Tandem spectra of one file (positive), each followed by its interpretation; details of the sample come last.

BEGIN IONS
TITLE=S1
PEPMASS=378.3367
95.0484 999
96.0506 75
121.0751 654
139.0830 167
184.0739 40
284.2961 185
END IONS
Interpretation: Tentative composition C24H44NO2+. tR 9.8 min.

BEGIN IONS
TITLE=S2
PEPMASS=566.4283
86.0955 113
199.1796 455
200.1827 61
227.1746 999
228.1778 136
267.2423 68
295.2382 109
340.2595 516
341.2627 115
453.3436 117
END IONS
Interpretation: [M+H]+ of C30H55N5O5; a weak lead is Viscumamide, CCC(C)C1NC(=O)C(CC(C)C)NC(=O)C(C(C)CC)NC(=O)C(CC(C)C)NC(=O)C(CC(C)C)NC1=O or something close to it. Likely class: Carboxylic acids and derivatives. tR 7.2 min.
Peak assignments: 453.3436 C29H45N2O2+; 295.2382 C22H31+; 267.2423 C16H31N2O+; 227.1746 C12H23N2O2+; 199.1796 C11H23N2O+; 86.0955 C5H12N+
Candidates for C30H55N5O5 [M+H]+, with the chance of each: CC(C)CC1NC(=O)C(CC(C)C)NC(=O)C(CC(C)C)NC(=O)C(CC(C)C)NC(=O)C(CC(C)C)NC1=O (19%); Viscumamide, CCC(C)C1NC(=O)C(CC(C)C)NC(=O)C(C(C)CC)NC(=O)C(CC(C)C)NC(=O)C(CC(C)C)NC1=O (13%); Clavatustide C, CCC(C)C1NC(=O)C(CC(C)C)NC(=O)C(CC(C)C)NC(=O)C(CC(C)C)NC(=O)C(C(C)CC)NC1=O (7%); Cyclo-(L-Ile-Leu-Leu-Leu-Leu), CCC(C)C1NC(=O)C(CC(C)C)NC(=O)C(CC(C)C)NC(=O)C(CC(C)C)NC(=O)C(CC(C)C)NC1=O (7%); none of these (54%)

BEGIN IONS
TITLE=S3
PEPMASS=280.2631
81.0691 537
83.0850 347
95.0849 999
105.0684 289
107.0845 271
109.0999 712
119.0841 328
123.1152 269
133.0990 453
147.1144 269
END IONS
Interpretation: Tentatively the lipid FA 18:2 amide (C18H33NO, [M+H]+). tR 8.0 min.
Peak assignments: 133.0990 C10H13+; 123.1152 C9H15+; 119.0841 C9H11+; 109.0999 C8H13+; 107.0845 C8H11+; 105.0684 C8H9+; 95.0849 C7H11+; 83.0850 C6H11+; 81.0691 C6H9+

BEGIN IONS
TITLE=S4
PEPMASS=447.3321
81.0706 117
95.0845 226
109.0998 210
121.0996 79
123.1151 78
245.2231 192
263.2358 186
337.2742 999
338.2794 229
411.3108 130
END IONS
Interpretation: Ion C24H47O7+, likely [M+H]+ of C24H46O7; structure open. tR 6.6 min.

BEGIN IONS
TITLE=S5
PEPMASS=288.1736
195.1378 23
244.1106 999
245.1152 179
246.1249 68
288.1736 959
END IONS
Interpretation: Tentative composition C21H22N+. tR 6.4 min.
Peak assignments: 288.1736 C21H22N+ (precursor); 246.1249 C18H16N+ loss of C3H6; 244.1106 C18H14N+ loss of C3H8

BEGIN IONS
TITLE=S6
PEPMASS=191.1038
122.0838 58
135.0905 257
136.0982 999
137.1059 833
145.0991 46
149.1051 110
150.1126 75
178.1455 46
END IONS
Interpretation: Small ions: 137.1059 C8H13N2+, 135.0905 C8H11N2+. tR 5.6 min.

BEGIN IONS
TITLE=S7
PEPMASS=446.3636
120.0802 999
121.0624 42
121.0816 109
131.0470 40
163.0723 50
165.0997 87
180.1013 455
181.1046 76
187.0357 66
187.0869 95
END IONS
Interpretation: Small ions: 120.0802 C8H10N+. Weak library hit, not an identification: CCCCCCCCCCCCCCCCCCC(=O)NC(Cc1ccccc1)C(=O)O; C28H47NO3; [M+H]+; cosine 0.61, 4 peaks. tR 9.9 min.

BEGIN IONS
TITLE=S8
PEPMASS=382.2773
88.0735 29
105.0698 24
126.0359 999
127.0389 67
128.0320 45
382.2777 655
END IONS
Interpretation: Tentative formulas, best first: C22H40NO2S+, score 0.29. tR 9.9 min.

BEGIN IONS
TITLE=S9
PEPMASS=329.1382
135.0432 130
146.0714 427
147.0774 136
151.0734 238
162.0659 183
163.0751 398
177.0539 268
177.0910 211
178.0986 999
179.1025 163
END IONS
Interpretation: No annotation. tR 6.2 min.

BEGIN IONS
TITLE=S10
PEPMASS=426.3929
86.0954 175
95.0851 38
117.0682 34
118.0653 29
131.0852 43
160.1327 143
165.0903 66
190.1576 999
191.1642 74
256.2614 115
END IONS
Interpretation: Tentative formulas, best first: C26H52NO3+, score 0.83. The first would be C26H51NO3 as [M+H]+. Under C26H52NO3+: assigned ions: 256.2614 C16H34NO+, 190.1576 C13H20N+, 165.0903 C10H13O2+, 160.1327 C8H18NO2+, 131.0852 C10H11+, 86.0954 C5H12N+. tR 10.2 min.

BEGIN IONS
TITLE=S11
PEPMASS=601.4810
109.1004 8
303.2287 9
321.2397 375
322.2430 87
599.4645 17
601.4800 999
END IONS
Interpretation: Tentative formulas, best first: C33H65N2O7+, score 0.24. tR 10.3 min.

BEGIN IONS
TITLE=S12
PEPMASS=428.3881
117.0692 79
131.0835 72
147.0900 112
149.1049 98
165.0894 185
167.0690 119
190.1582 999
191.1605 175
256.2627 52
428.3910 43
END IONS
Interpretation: Small ions: 147.0900 C9H11N2+, 117.0692 C9H9+. Tentative formulas, best first: C29H50NO+, score 0.44. tR 10.3 min.

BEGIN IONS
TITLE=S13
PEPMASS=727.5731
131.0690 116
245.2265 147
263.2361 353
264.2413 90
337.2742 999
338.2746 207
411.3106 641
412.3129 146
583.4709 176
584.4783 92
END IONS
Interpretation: Tentatively the lipid SM 34:0;O2 (C39H81N2O6P, [M+Na]+). This ion alone may not settle the call. tR 9.8 min.
Peak assignments: 263.2361 C18H31O+

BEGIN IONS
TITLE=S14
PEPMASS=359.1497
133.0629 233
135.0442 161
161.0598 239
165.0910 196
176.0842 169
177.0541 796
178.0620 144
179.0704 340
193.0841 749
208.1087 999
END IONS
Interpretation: Ion C20H23O6+, likely [M+H]+ of C20H22O6; structure open. tR 6.2 min.
Peak assignments: 208.1087 C12H16O3+•; 193.0841 C11H13O3+; 178.0620 C10H10O3+•; 177.0541 C10H9O3+; 133.0629 C9H9O+
Candidates for C20H22O6 [M+H]+, with the chance of each: COc1cc(C2Oc3cc(C(C)=O)ccc3OC2C)cc(OC)c1OC (in silico) (15%); none of these (85%)

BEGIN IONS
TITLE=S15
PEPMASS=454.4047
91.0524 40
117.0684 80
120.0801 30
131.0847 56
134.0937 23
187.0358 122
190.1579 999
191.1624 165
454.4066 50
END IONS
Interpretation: Tentative composition C31H52NO+. tR 10.3 min.
Peak assignments: 190.1579 C13H20N+; 131.0847 C10H11+; 117.0684 C9H9+
Candidates for C31H51NO [M+H]+, with the chance of each: CCCCCCCCC=CCCCCCCCC(=O)NC(=Cc1ccccc1)CCCCC (in silico) (10%); none of these (90%)

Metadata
Source given for the study: food metagenome
Instrument: maXis
Method: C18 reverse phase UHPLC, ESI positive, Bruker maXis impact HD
Material: Fondant_chocolate_covered
Setting: solid material, frozen
Food category: food_source_complex
Extract: ethanol-water (19:1)
Project: GFOP - Food - Beverage - Data set 1
Tags: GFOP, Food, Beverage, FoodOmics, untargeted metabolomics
